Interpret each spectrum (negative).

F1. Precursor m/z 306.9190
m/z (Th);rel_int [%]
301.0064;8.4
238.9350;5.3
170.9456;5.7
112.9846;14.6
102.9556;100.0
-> Reads as inorganic or metal-containing ion. RT 678 s. Energy setting: 40.

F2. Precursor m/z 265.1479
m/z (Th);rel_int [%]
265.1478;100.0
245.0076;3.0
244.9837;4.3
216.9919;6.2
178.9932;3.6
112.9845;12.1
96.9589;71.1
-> Formula candidates: C12H25O4S- 0.33. RT 679 s. Energy setting: 40.

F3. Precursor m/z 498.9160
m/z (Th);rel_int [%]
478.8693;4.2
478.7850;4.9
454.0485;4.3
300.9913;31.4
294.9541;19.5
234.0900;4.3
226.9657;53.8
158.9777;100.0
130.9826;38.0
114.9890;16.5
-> Reads as inorganic or metal-containing ion. RT 676 s. Energy setting: 40.

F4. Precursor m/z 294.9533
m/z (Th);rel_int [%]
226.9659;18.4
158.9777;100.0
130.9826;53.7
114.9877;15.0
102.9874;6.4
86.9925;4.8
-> Reads as inorganic or metal-containing ion. RT 677 s. Energy setting: 40.

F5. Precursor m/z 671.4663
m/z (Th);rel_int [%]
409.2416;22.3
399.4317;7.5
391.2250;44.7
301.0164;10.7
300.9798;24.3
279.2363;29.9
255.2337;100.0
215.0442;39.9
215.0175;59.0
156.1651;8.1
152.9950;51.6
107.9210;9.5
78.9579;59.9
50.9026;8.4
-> Composition C37H68O8P-; not identified further. RT 676 s. Energy setting: 40.

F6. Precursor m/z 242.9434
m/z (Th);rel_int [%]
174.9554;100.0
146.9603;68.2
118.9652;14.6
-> Reads as inorganic or metal-containing ion. This scan alone may not settle the call. RT 675 s. Energy setting: 40.

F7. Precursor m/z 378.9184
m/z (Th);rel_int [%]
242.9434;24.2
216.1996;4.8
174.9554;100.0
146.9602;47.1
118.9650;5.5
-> Reads as inorganic or metal-containing ion. RT 677 s. Energy setting: 40.

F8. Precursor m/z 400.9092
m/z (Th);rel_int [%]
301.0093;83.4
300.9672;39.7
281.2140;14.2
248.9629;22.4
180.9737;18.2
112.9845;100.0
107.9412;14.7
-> Reads as inorganic or metal-containing ion. RT 678 s. Energy setting: 40.

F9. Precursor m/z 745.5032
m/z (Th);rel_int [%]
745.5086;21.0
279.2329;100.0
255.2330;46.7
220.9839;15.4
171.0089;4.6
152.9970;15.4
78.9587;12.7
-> Composition C40H74O10P-; not identified further. This scan alone may not settle the call. RT 674 s. Energy setting: 40.

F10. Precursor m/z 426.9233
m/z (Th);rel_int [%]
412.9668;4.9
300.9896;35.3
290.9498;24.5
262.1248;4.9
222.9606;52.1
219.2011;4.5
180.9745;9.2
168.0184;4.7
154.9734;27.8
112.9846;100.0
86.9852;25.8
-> Reads as inorganic or metal-containing ion. RT 676 s. Energy setting: 40.

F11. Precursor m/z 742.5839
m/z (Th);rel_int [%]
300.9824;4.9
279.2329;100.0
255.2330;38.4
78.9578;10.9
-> Best ion formula, uncertain: C42H80NO9-. The spectrum may be mixed. RT 677 s. Energy setting: 40.

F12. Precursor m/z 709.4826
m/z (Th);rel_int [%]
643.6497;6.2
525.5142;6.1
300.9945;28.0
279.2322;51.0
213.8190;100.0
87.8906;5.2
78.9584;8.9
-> Best ion formula, uncertain: C40H70O8P-. Much of the strong signal is not assigned to this ion. RT 675 s. Energy setting: 40.

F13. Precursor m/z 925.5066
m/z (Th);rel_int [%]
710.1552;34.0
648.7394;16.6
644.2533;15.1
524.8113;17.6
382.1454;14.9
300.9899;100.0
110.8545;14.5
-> Best ion formula, uncertain: C46H79NaO15P-. Another ion of the same compound would help confirm this. RT 679 s. Energy setting: 40.

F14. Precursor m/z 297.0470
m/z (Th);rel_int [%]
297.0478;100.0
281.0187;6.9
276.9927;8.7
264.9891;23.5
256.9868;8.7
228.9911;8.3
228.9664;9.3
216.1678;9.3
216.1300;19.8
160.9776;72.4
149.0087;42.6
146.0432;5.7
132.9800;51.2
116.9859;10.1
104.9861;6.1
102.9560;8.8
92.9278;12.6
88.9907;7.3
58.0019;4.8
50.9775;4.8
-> Reads as inorganic or metal-containing ion. This scan alone may not settle the call. The spectrum may be mixed. RT 675 s. Energy setting: 40.

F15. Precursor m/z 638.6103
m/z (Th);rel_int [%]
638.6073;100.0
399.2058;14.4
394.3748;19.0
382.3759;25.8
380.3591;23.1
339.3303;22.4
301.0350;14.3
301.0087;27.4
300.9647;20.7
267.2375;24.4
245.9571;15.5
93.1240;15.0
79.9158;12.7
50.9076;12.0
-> Best ion formula, uncertain: C40H80NO4-. Much of the strong signal is not assigned to this ion. RT 677 s. Energy setting: 40.

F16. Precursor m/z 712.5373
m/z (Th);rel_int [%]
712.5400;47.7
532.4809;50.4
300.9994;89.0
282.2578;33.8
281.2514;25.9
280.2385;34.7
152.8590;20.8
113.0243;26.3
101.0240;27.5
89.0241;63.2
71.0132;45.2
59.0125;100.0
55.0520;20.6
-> Ion C40H74NO9-, likely [M-H]- of C40H75NO9; structure open. RT 674 s. Energy setting: 40.
Peak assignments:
59.0125 = C2H3O2-
71.0132 = C3H3O2-
89.0241 = C3H5O3-
101.0240 = C4H5O3-
113.0243 = C5H5O3-
532.4809 = C35H64O3-•
712.5400 = precursor

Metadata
Organism or sample type: Triticum aestivum
MS platform: Thermo Q Exactive HF-X Orbitrap
Preparation in this study: Grains (100 mg) ground in liquid nitrogen, extracted with 80% methanol, diluted to 53% methanol. Hypersil Gold C18 column, 12-min gradient, Q Exactive HF-X, positive and negative polarity.
Method: negative polarity, C18
Material: grain
Strain: Zhoumai 22
Extract: 80% methanol
Run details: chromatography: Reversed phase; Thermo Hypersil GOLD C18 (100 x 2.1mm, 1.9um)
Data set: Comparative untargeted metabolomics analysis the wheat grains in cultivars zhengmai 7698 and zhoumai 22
